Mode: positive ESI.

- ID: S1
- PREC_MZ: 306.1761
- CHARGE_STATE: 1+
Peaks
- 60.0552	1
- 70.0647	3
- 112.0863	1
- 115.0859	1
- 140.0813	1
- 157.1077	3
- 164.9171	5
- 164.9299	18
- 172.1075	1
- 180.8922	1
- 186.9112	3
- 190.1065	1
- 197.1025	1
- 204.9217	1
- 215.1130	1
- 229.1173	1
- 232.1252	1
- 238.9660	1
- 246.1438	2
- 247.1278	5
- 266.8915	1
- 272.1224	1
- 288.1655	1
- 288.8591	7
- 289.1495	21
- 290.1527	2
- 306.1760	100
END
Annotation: Tentative composition C11H24N5O5+. It comes off at 34 s.

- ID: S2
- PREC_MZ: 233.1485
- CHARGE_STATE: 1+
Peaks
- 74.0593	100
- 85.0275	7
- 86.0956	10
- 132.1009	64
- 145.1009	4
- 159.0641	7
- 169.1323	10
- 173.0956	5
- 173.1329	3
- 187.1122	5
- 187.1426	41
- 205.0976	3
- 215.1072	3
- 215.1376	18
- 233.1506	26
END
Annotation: Likely formula C10H20N2O4 ([M+H]+, ion C10H21N2O4+). Likely class: Carboxylic acids and derivatives. It comes off at 94 s.
Peak formulas, by exact mass: 233.1506: precursor; 215.1376: C10H19N2O3+; 187.1426: C9H19N2O2+; 169.1323: C9H17N2O+; 159.0641: C7H11O4+; 132.1009: C6H14NO2+; 86.0956: C5H12N+; 85.0275: C4H5O2+; 74.0593: C3H8NO+
Structure candidates for C10H20N2O4 [M+H]+, most likely first: Threonylleucine, CC(C)CC(NC(=O)C(N)C(C)O)C(=O)O (0.30); Thr-Ile, CCC(C)C(NC(=O)C(N)C(C)O)C(=O)O (0.10); something else (0.60)

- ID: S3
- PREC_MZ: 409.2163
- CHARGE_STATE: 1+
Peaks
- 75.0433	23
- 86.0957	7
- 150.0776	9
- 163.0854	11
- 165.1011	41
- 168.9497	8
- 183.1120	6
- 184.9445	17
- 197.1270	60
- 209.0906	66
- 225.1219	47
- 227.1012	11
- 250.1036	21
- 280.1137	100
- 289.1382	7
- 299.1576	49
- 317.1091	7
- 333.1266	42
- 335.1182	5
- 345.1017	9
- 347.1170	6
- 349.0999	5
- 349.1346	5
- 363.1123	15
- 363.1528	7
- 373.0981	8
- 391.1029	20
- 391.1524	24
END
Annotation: By mass alone: 165.1011 C9H13N2O+, 86.0957 C5H12N+, 75.0433 C3H7O2+. No confident formula. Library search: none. It comes off at 124 s.

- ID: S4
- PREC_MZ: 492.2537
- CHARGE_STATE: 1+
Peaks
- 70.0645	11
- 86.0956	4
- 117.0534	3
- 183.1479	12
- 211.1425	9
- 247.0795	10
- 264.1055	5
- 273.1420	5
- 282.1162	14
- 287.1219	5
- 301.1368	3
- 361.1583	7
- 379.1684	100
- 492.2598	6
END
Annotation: Likely formula C21H37N3O10 ([M+H]+, ion C21H38N3O10+). It comes off at 127 s.
Peak formulas, by exact mass: 379.1684: C15H27N2O9+; 361.1583: C15H25N2O8+; 287.1219: C12H19N2O6+; 282.1162: C10H20NO8+; 273.1420: C12H21N2O5+; 264.1055: C10H18NO7+; 247.0795: C10H15O7+; 211.1425: C11H19N2O2+; 183.1479: C10H19N2O+; 70.0645: C4H8N+

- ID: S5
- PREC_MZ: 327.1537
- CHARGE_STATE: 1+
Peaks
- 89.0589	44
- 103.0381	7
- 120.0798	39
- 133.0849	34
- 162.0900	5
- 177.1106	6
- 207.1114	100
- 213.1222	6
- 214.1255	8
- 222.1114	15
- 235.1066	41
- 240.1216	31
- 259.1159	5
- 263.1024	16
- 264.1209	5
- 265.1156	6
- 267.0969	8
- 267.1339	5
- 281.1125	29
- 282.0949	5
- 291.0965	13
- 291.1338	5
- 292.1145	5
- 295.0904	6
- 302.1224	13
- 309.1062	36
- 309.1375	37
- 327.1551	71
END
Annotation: Tentative formulas, best first: C15H23N2O6+ (score 0.60, explains 57%). The first would be C15H22N2O6 as [M+H]+. If C15H23N2O6+: fragment formulas: 282.0949 C13H16NO6+, 265.1156 C13H17N2O4+, 264.1209 C14H18NO4+, 259.1159 C12H19O6+, 240.1216 C12H18NO4+, 235.1066 C12H15N2O3+, 222.1114 C12H16NO3+, 213.1222 C10H17N2O3+, 207.1114 C11H15N2O2+, 177.1106 C8H17O4+, 162.0900 C10H12NO+, 133.0849 C6H13O3+, 120.0798 C8H10N+, 103.0381 C4H7O3+, 89.0589 C4H9O2+. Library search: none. It comes off at 132 s.

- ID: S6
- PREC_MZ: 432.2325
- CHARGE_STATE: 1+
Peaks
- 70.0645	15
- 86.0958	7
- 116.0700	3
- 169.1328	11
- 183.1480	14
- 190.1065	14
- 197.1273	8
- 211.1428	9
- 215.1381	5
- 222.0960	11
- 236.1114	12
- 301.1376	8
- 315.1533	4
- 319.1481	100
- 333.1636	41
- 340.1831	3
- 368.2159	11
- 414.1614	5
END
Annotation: Likely formula C19H33N3O8 ([M+H]+, ion C19H34N3O8+). It comes off at 136 s.
Peak formulas, by exact mass: 368.2159: C18H30N3O5+; 333.1636: C14H25N2O7+; 319.1481: C13H23N2O7+; 315.1533: C14H23N2O6+; 301.1376: C13H21N2O6+; 236.1114: C9H18NO6+; 222.0960: C8H16NO6+; 215.1381: C10H19N2O3+; 211.1428: C11H19N2O2+; 197.1273: C10H17N2O2+; 190.1065: C8H16NO4+; 183.1480: C10H19N2O+; 169.1328: C9H17N2O+; 86.0958: C5H12N+; 70.0645: C4H8N+

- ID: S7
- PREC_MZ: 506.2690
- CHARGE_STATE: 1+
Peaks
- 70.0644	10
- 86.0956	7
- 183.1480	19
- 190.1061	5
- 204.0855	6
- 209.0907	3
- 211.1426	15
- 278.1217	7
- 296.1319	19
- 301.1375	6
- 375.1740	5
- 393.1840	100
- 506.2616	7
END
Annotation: Tentative formulas, best first: C22H40N3O10+ (score 0.59, explains 88%). The first would be C22H39N3O10 as [M+H]+. If C22H40N3O10+: fragments: 393.1840 C16H29N2O9+, 375.1740 C16H27N2O8+, 301.1375 C13H21N2O6+, 296.1319 C11H22NO8+, 278.1217 C11H20NO7+, 211.1426 C11H19N2O2+, 204.0855 C8H14NO5+, 190.1061 C8H16NO4+, 183.1480 C10H19N2O+, 86.0956 C5H12N+, 70.0644 C4H8N+. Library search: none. It comes off at 141 s.

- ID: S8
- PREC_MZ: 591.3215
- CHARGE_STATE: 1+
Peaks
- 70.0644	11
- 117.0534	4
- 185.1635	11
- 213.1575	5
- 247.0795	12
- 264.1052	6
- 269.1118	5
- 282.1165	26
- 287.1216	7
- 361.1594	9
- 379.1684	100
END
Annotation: By mass alone: 70.0644 C4H8N+. Tentative formulas, best first: C26H47N4O11+ (score 0.12, explains 79%). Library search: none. It comes off at 147 s.

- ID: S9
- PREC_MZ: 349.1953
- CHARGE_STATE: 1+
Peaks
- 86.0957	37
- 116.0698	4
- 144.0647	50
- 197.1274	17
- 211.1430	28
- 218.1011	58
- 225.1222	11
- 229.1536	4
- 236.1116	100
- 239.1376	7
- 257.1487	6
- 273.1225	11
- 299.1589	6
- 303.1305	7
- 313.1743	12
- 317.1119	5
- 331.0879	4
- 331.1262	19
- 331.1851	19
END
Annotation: Tentative composition C15H29N2O7+. It comes off at 152 s.
Peak formulas, by exact mass: 331.1851: C15H27N2O6+; 313.1743: C15H25N2O5+; 299.1589: C14H23N2O5+; 257.1487: C12H21N2O4+; 239.1376: C12H19N2O3+; 236.1116: C9H18NO6+; 229.1536: C11H21N2O3+; 218.1011: C9H16NO5+; 211.1430: C11H19N2O2+; 197.1274: C10H17N2O2+; 144.0647: C6H10NO3+; 86.0957: C5H12N+

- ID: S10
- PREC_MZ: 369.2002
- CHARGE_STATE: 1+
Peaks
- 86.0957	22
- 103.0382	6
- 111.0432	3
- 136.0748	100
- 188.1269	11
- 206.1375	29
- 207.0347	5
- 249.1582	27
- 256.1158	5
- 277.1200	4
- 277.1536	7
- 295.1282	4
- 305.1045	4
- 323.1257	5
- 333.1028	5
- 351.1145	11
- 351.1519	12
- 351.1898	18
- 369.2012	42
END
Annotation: Tentative formulas, best first: C18H29N2O6+ (score 0.80, explains 65%). The first would be C18H28N2O6 as [M+H]+. If C18H29N2O6+: peaks explained: 351.1898 C18H27N2O5+, 277.1536 C15H21N2O3+, 256.1158 C12H18NO5+, 249.1582 C14H21N2O2+, 206.1375 C9H20NO4+, 188.1269 C9H18NO3+, 136.0748 C8H10NO+, 103.0382 C4H7O3+, 86.0957 C5H12N+. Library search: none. It comes off at 168 s.

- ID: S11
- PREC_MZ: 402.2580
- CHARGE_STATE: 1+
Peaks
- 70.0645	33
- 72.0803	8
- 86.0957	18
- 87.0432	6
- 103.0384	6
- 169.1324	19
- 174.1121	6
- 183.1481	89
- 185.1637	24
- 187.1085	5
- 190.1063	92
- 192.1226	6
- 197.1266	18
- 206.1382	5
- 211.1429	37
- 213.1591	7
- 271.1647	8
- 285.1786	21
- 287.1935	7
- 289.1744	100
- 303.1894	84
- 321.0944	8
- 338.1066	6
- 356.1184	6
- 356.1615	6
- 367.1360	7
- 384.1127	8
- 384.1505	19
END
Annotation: Likely formula C19H35N3O6 ([M+H]+, ion C19H36N3O6+). Likely class: Polypeptides. It comes off at 169 s.
Peak formulas, by exact mass: 303.1894: C14H27N2O5+; 289.1744: C13H25N2O5+; 285.1786: C14H25N2O4+; 213.1591: C11H21N2O2+; 211.1429: C11H19N2O2+; 206.1382: C9H20NO4+; 197.1266: C10H17N2O2+; 192.1226: C8H18NO4+; 190.1063: C8H16NO4+; 185.1637: C10H21N2O+; 183.1481: C10H19N2O+; 174.1121: C8H16NO3+; 169.1324: C9H17N2O+; 103.0384: C4H7O3+; 87.0432: C4H7O2+; 86.0957: C5H12N+; 72.0803: C4H10N+; 70.0645: C4H8N+

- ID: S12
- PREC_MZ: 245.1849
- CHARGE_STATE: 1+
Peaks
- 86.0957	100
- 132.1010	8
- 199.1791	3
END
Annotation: Tentatively Leucylleucine, CC(C)CC(N)C(=O)NC(CC(C)C)C(=O)O or a related isomer (C12H24N2O3, [M+H]+). Likely class: Carboxylic acids and derivatives. It comes off at 188 s.
Peak formulas, by exact mass: 132.1010: C6H14NO2+; 86.0957: C5H12N+
Structure candidates for C12H24N2O3 [M+H]+, most likely first: Leucylleucine, CC(C)CC(N)C(=O)NC(CC(C)C)C(=O)O (0.54); H-Leu-Ile-OH, CCC(C)C(NC(=O)C(N)CC(C)C)C(=O)O (0.05); H-Ile-Leu-OH, CCC(C)C(N)C(=O)NC(CC(C)C)C(=O)O (0.04); Isoleucylisoleucine, CCC(C)C(N)C(=O)NC(C(=O)O)C(C)CC (0.03); something else (0.34)

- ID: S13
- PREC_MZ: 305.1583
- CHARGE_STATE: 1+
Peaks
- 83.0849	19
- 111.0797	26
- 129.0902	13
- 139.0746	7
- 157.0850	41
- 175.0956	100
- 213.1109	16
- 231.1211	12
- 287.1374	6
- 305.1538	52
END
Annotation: Tentative formulas, best first: C14H25O7+ (score 0.83, explains 82%). The first would be C14H24O7 as [M+H]+. If C14H25O7+: main product ions: 231.1211 C11H19O5+, 213.1109 C11H17O4+, 175.0956 C8H15O4+, 157.0850 C8H13O3+, 139.0746 C8H11O2+, 129.0902 C7H13O2+, 111.0797 C7H11O+, 83.0849 C6H11+. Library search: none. It comes off at 212 s.

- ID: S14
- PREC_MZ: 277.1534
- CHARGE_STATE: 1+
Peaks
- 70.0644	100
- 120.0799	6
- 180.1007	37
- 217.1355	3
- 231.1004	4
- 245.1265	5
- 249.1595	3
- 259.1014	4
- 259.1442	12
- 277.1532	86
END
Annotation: Likely COC(=O)C(Cc1ccccc1)NC(=O)C1CCCN1 or a close isomer (C15H20N2O3, [M+H]+). Likely class: Carboxylic acids and derivatives. It comes off at 215 s.
Peak formulas, by exact mass: 277.1532: precursor; 245.1265: C14H17N2O2+; 180.1007: C10H14NO2+; 120.0799: C8H10N+; 70.0644: C4H8N+
Structure candidates for C15H20N2O3 [M+H]+, most likely first: COC(=O)C(Cc1ccccc1)NC(=O)C1CCCN1 (0.70); something else (0.30)

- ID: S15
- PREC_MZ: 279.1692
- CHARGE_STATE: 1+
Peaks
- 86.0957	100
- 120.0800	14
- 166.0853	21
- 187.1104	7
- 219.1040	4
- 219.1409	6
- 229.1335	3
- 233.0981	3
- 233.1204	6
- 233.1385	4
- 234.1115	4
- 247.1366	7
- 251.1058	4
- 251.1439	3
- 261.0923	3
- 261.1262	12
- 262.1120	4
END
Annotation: Tentatively H-Leu-Phe-OH, CC(C)CC(N)C(=O)NC(Cc1ccccc1)C(=O)O or a related isomer (C15H22N2O3, [M+H]+). Likely class: Carboxylic acids and derivatives. This scan alone may not settle the call. It comes off at 217 s.
Peak formulas, by exact mass: 234.1115: C13H16NO3+; 187.1104: C13H15O+; 166.0853: C9H12NO2+; 120.0800: C8H10N+; 86.0957: C5H12N+
Structure candidates for C15H22N2O3 [M+H]+, most likely first: H-Leu-Phe-OH, CC(C)CC(N)C(=O)NC(Cc1ccccc1)C(=O)O (0.43); H-Ile-Phe, CCC(C)C(N)C(=O)NC(Cc1ccccc1)C(=O)O (0.05); something else (0.52)

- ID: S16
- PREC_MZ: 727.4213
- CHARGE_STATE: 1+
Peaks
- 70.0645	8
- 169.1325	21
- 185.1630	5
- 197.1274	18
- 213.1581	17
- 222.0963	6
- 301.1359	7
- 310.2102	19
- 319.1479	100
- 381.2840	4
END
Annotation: By mass alone: 169.1325 C9H17N2O+, 70.0645 C4H8N+. No confident formula. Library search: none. It comes off at 222 s.

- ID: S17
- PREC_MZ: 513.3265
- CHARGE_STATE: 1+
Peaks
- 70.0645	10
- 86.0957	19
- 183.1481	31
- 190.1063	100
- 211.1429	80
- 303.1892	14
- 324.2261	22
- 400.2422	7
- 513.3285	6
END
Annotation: Tentative formulas, best first: C25H45N4O7+ (score 0.51, explains 95%). The first would be C25H44N4O7 as [M+H]+. If C25H45N4O7+: assigned ions: 400.2422 C19H34N3O6+, 324.2261 C17H30N3O3+, 303.1892 C14H27N2O5+, 211.1429 C11H19N2O2+, 190.1063 C8H16NO4+, 183.1481 C10H19N2O+, 86.0957 C5H12N+, 70.0645 C4H8N+. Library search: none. It comes off at 245 s.

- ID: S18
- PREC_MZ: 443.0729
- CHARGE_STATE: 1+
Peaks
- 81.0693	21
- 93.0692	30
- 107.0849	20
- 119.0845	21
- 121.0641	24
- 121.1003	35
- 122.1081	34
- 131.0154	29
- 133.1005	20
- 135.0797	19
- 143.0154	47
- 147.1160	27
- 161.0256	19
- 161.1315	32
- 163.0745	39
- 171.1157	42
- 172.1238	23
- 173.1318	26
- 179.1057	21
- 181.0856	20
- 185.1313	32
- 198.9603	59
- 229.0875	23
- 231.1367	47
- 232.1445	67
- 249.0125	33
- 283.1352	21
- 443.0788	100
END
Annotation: By mass alone: 173.1318 C13H17+, 171.1157 C13H15+, 161.1315 C12H17+, 147.1160 C11H15+, 135.0797 C9H11O+, 133.1005 C10H13+, 121.1003 C9H13+, 121.0641 C8H9O+, 119.0845 C9H11+, 107.0849 C8H11+, 93.0692 C7H9+, 81.0693 C6H9+. No confident formula. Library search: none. It comes off at 255 s.

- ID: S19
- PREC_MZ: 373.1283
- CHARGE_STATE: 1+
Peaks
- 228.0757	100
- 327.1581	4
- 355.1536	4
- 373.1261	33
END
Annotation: [M+H]+ of C21H16N4O3, probably Alantrypinone, CC12NC(=O)C(CC13C(=O)Nc1ccccc13)n1c2nc2ccccc2c1=O. It comes off at 288 s.
Peak formulas, by exact mass: 373.1261: precursor; 228.0757: C12H10N3O2+
Structure candidates for C21H16N4O3 [M+H]+, most likely first: Alantrypinone, CC12NC(=O)C(CC13C(=O)Nc1ccccc13)n1c2nc2ccccc2c1=O (0.77); something else (0.23)

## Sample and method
Source given for the study: environmental samples
Instrument: LTQ Orbitrap Elite
Sample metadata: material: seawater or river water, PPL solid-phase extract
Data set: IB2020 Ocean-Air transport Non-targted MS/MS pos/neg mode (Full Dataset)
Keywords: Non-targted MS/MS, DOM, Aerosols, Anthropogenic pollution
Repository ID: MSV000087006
